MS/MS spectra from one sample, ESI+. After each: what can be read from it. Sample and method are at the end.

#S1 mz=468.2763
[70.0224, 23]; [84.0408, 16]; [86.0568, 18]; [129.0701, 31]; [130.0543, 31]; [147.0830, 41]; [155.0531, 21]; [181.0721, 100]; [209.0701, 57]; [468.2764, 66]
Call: Unknown. Eluted at 1.5 min.

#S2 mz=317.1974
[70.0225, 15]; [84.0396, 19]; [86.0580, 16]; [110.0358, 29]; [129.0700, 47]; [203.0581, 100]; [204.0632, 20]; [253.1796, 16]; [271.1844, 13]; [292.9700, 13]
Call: Precursor loses CH2O2 + H2O to 253.1796. Eluted at 3.7 min.

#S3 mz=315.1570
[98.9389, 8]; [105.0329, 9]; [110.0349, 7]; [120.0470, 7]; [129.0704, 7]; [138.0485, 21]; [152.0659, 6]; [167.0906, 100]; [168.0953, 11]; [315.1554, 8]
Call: Fragments with one fitting formula: 110.0349 C4H4N3O+. Eluted at 4.1 min.

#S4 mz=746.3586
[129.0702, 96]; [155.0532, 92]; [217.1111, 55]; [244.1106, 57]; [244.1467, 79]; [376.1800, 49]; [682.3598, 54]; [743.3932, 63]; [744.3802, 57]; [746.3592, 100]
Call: No annotation. Eluted at 2.6 min.

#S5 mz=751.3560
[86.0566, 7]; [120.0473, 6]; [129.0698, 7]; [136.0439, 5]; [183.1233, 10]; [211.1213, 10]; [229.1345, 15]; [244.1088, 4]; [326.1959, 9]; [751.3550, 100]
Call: No annotation. Eluted at 3.4 min.

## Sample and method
Species: Paenibacillus
MS platform: impact HD
Study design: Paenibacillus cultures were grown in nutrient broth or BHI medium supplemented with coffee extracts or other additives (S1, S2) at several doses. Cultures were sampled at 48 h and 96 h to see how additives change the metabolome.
Medium: Nutrient Broth
Material: bacterial culture extract
Time: 96 h
Treatment: coffee extract
Study: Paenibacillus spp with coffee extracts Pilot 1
